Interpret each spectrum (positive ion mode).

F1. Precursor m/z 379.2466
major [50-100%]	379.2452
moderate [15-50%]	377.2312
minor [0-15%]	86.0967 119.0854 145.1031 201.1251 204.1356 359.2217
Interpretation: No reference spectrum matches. Formula: undetermined. Fragments with one fitting formula: 119.0854 C9H11+, 86.0967 C5H12N+. Possible markers: 86.0967 (leucine or isoleucine immonium). tR 279 s.

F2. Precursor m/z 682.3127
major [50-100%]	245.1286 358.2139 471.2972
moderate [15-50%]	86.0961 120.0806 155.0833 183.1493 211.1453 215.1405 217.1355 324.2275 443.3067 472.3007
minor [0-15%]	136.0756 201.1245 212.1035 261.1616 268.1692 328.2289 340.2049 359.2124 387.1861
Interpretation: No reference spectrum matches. Formula: undetermined. Fragments with one fitting formula: 120.0806 C8H10N+, 86.0961 C5H12N+. Possible markers: 120.0806 (phenylalanine immonium), 86.0961 (leucine or isoleucine immonium). tR 275 s.

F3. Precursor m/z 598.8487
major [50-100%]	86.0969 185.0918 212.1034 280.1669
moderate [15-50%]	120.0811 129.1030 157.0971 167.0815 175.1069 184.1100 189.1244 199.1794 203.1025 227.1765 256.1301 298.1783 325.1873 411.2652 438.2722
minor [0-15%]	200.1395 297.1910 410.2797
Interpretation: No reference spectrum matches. Formula: undetermined. Fragments with one fitting formula: 129.1030 C6H13N2O+, 120.0811 C8H10N+, 86.0969 C5H12N+. Possible markers: 120.0811 (phenylalanine immonium), 86.0969 (leucine or isoleucine immonium). tR 268 s.

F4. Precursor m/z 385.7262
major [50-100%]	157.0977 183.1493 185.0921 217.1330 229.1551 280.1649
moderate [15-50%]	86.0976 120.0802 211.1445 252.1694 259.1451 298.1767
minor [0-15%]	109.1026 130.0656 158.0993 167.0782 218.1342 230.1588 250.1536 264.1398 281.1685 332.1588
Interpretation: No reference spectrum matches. Formula: undetermined. Fragments with one fitting formula: 157.0977 C7H13N2O2+, 130.0656 C9H8N+, 120.0802 C8H10N+. Possible markers: 120.0802 (phenylalanine immonium). tR 273 s.

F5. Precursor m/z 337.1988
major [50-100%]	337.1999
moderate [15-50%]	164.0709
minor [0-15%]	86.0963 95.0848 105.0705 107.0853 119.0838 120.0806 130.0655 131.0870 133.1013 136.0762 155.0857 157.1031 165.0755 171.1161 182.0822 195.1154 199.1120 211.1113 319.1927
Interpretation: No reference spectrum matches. Formula: undetermined. Fragments with one fitting formula: 155.0857 C12H11+, 136.0762 C8H10NO+, 133.1013 C10H13+, 130.0655 C9H8N+, 120.0806 C8H10N+, 107.0853 C8H11+, 105.0705 C8H9+, 86.0963 C5H12N+. Possible markers: 136.0762 (tyrosine immonium), 130.0655 (indole methylene), 120.0806 (phenylalanine immonium). tR 254 s.

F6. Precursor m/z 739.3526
major [50-100%]	201.1233 [C9H17N2O3+] 229.1192
moderate [15-50%]	86.0967 [C5H12N+] 120.0803 [C8H10N+] 129.1036 136.0758 [C8H10NO+] 159.0907 187.1073 [C8H15N2O3+] 215.1399 [C10H19N2O3+] 217.0819 [C8H13N2O5+] 251.1040 279.0984 295.1667 304.1677 427.1824 445.1942
minor [0-15%]	171.1143 197.1305 219.1491 [C13H19N2O+] 229.1573 [C14H19N3+•] 446.1959 736.4129
Interpretation: C33H51N6O13+; most likely C33H50N6O13 as [M+H]+. No structure assigned. Class: Polypeptides. This scan alone may not settle the call. tR 253 s.

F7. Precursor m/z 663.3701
major [50-100%]	136.0763 [C8H10NO+] 229.1549 [C11H21N2O3+]
moderate [15-50%]	86.0974 [C5H12N+] 120.0805 [C8H10N+] 183.1490 [C10H19N2O+] 201.1232 [C9H17N2O3+] 215.1373 [C8H20N2NaO3+] 308.1979 435.2229
minor [0-15%]	129.1035 [C6H13N2O+] 173.1266 185.1651 [C10H21N2O+] 187.1453 203.1034 211.1446 [C11H19N2O2+] 217.0805 249.1266 263.1378 [C12H20N2NaO3+] 322.1446 [C20H20NO3+] 330.1665 [C14H24N3O6+] 330.2024 417.2010
Interpretation: Ion formula probably C30H52N6NaO9+. This ion alone may not settle the call. tR 242 s.

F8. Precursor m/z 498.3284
major [50-100%]	229.1546 [C11H21N2O3+]
moderate [15-50%]	86.0968 [C5H12N+] 120.0817 [C8H10N+] 136.0760 [C8H10NO+] 171.1130 [C8H15N2O2+] 201.1236 [C9H17N2O3+]
minor [0-15%]	104.0546 129.1011 130.0654 [C9H8N+] 143.1187 [C7H15N2O+] 157.1338 [C8H17N2O+] 159.0922 [C10H11N2+] 173.1313 174.0586 183.1498 [C10H19N2O+] 185.1284 [C9H17N2O2+] 187.1038 215.1407 229.1189 [C10H17N2O4+] 230.1584 231.1637 244.0923 [C9H14N3O5+]
Interpretation: C24H44N5O6+; most likely C24H43N5O6 as [M+H]+. No structure assigned. This scan alone may not settle the call. tR 252 s.

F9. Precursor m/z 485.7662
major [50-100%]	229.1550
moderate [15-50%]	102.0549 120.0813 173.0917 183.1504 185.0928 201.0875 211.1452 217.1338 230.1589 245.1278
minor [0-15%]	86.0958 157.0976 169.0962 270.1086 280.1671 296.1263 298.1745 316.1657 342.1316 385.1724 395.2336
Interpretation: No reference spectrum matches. Formula: undetermined. Fragments with one fitting formula: 173.0917 C7H13N2O3+, 157.0976 C7H13N2O2+, 120.0813 C8H10N+, 102.0549 C4H8NO2+, 86.0958 C5H12N+. Possible markers: 120.0813 (phenylalanine immonium). tR 272 s.

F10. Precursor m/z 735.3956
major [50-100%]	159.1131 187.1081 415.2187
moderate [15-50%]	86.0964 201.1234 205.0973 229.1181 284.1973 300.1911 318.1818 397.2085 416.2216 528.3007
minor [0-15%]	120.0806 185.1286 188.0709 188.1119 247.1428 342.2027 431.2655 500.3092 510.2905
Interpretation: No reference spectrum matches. Formula: undetermined. Fragments with one fitting formula: 120.0806 C8H10N+, 86.0964 C5H12N+. Possible markers: 86.0964 (leucine or isoleucine immonium). tR 263 s.

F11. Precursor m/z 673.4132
major [50-100%]	86.0965 [C5H12N+] 199.1806 [C11H23N2O+] 227.1755 [C12H23N2O2+]
moderate [15-50%]	120.0811 [C8H10N+] 136.0759 [C8H10NO+] 159.0930 [C10H11N2+] 187.1080 [C8H15N2O3+] 201.1231 [C9H17N2O3+] 229.1557 [C11H21N2O3+] 247.1296 261.1586 316.1517 [C13H22N3O6+] 340.2592 [C18H34N3O3+] 447.2451 [C19H35N4O8+]
minor [0-15%]	173.1308 203.0673 228.1366 228.1820 [C10H22N5O+] 302.1479 357.1750 429.2368 673.4091 [precursor]
Interpretation: Ion formula probably C31H57N6O10+. tR 258 s.

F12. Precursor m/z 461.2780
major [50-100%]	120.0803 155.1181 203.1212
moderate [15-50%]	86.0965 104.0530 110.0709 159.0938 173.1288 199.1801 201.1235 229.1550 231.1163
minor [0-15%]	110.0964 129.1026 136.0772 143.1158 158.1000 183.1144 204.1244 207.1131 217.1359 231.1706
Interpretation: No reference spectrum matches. Formula: undetermined. Fragments with one fitting formula: 129.1026 C6H13N2O+, 120.0803 C8H10N+, 110.0964 C7H12N+, 110.0709 C5H8N3+, 86.0965 C5H12N+. Possible markers: 120.0803 (phenylalanine immonium), 110.0709 (histidine immonium), 86.0965 (leucine or isoleucine immonium). tR 245 s.

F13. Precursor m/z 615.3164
major [50-100%]	615.3176 [precursor]
moderate [15-50%]	86.0966 [C5H12N+] 120.0809 [C8H10N+] 202.0844 [C10H13NNaO2+] 229.1548 [C11H21N2O3+] 302.1473 [C14H21N3NaO3+] 325.1494 [C12H22N4NaO5+] 365.1491 366.1554 367.1631 490.2294 491.2375 492.2440 [C32H32N2O3+•]
minor [0-15%]	136.0750 [C6H8N4+•] 158.0954 [C9H13NNa+] 159.0933 201.1254 [C12H18NaO+] 313.1553 315.1635 [C11H24N4NaO5+] 318.1817 [C17H24N3O3+] 326.1538 327.1681
Interpretation: Ion formula probably C33H44N4NaO6+. Class: Tetrapyrroles and derivatives. tR 270 s.
Ranked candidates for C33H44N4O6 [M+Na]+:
- Urobilinogen, CCC1=C(C)C(Cc2[nH]c(Cc3[nH]c(CC4NC(=O)C(C)=C4CC)c(C)c3CCC(=O)O)c(CCC(=O)O)c2C)NC1=O: 0.46
- none of these: 0.54

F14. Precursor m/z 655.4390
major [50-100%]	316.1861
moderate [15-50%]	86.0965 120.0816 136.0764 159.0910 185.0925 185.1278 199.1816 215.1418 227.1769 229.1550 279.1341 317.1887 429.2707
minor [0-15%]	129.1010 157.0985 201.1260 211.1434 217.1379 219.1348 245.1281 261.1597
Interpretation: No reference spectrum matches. Formula: undetermined. Fragments with one fitting formula: 136.0764 C8H10NO+, 120.0816 C8H10N+, 86.0965 C5H12N+. Possible markers: 136.0764 (tyrosine immonium), 120.0816 (phenylalanine immonium), 86.0965 (leucine or isoleucine immonium). tR 268 s.

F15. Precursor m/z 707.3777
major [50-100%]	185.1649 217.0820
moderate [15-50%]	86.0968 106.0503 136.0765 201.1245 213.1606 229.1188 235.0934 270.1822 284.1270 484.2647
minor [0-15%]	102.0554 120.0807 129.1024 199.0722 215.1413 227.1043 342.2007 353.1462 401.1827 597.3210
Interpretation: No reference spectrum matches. Formula: undetermined. Fragments with one fitting formula: 136.0765 C8H10NO+, 120.0807 C8H10N+, 106.0503 C3H8NO3+, 102.0554 C4H8NO2+, 86.0968 C5H12N+. Possible markers: 136.0765 (tyrosine immonium), 86.0968 (leucine or isoleucine immonium). tR 249 s.

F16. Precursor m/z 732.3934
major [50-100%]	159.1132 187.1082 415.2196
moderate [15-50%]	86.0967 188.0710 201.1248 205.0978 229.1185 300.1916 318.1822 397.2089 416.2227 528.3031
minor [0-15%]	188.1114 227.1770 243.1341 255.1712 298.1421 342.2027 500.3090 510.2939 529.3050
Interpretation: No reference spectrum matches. Formula: undetermined. Fragments with one fitting formula: 159.1132 C7H15N2O2+, 86.0967 C5H12N+. Possible markers: 86.0967 (leucine or isoleucine immonium). tR 264 s.

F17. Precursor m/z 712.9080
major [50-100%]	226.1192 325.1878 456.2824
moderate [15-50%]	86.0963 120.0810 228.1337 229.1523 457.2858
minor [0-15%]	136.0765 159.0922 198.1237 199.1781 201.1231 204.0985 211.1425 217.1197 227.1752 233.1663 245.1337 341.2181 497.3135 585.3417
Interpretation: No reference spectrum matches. Formula: undetermined. Fragments with one fitting formula: 159.0922 C10H11N2+, 136.0765 C8H10NO+, 120.0810 C8H10N+, 86.0963 C5H12N+. Possible markers: 120.0810 (phenylalanine immonium), 86.0963 (leucine or isoleucine immonium). tR 260 s.

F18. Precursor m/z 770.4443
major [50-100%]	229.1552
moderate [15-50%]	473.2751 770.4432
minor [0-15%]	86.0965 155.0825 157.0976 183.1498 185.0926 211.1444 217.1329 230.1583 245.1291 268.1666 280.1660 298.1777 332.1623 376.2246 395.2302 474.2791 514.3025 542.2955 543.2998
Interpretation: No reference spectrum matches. Formula: undetermined. Fragments with one fitting formula: 157.0976 C7H13N2O2+, 86.0965 C5H12N+. tR 273 s.

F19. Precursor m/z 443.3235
major [50-100%]	86.0970 [C5H12N+] 120.0806 [C8H10N+] 173.1297 [C8H17N2O2+] 185.1651 [C10H21N2O+]
moderate [15-50%]	110.0707 [C5H8N3+] 136.0762 [C8H10NO+] 157.1349 [C8H17N2O+] 171.1497 [C9H19N2O+] 201.1222 213.1590 229.1565 231.1730 [C14H21N3+•] 245.1871 [C12H25N2O3+ loss of C10H18N2O2] 263.1402
minor [0-15%]	132.1021 [C6H14NO2+] 159.0922 [C10H11N2+] 166.0865 [C9H12NO2+] 185.1301 186.1678 197.1282 [C10H17N2O2+] 199.1792 249.1598
Interpretation: Ion formula probably C22H43N4O5+. tR 248 s.

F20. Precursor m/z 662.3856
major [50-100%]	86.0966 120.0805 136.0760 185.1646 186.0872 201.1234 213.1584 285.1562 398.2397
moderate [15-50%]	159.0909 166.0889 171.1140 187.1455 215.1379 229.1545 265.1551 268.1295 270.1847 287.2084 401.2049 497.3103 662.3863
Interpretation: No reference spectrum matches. Formula: undetermined. Fragments with one fitting formula: 136.0760 C8H10NO+, 120.0805 C8H10N+, 86.0966 C5H12N+. Possible markers: 136.0760 (tyrosine immonium), 120.0805 (phenylalanine immonium), 86.0966 (leucine or isoleucine immonium). tR 245 s.

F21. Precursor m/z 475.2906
major [50-100%]	86.0969 [C5H12N+] 120.0807 [C8H10N+] 143.1184 [C7H15N2O+] 188.0712 [C11H10NO2+] 201.1235 [C9H17N2O3+] 205.0983 [C11H13N2O2+] 217.1359 263.1391 [C14H19N2O3+]
moderate [15-50%]	116.0704 [C5H10NO2+] 171.1137 [C8H15N2O2+] 183.1489 [C10H19N2O+] 185.1665 199.1802 [C11H23N2O+] 206.0926 [C10H12N3O2+] 211.1447 [C11H19N2O2+] 229.1170 229.1542 [C11H21N2O3+] 245.1272 304.1646 [C16H22N3O3+ loss of C9H17NO2]
minor [0-15%]	169.1330 [C9H17N2O+] 203.1222 215.1380
Interpretation: Ion formula probably C25H39N4O5+. tR 251 s.

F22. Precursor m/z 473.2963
major [50-100%]	86.0966 [C5H12N+] 120.0810 [C8H10N+] 199.1812 [C11H23N2O+] 215.1395 [C10H19N2O3+]
moderate [15-50%]	129.1029 [C6H13N2O+] 136.0769 [C8H10NO+] 157.1329 [C8H17N2O+] 159.0919 [C10H11N2+] 166.0842 185.1307 185.1638 187.1443 [C9H19N2O2+] 197.1286 [C10H17N2O2+] 200.1404 [C9H18N3O2+] 201.1211 217.1354 227.1745 228.1343 [C10H18N3O3+] 229.1184 [C10H17N2O4+] 229.1541 [C11H21N2O3+] 243.1348 [C11H19N2O4+] 263.1407
Interpretation: C22H41N4O7+; most likely C22H40N4O7 as [M+H]+. No structure assigned. This scan alone may not settle the call. tR 244 s.

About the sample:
Organism: Kyphosus
Mass spectrometer: maXis
Method: polar C18, ESI positive, DDA, maXis HD
Gut section: hindgut 2
Extract: 50% MeOH/H2O
Material: gut digesta
Dataset: Fishgut Samples from Kona June 2019
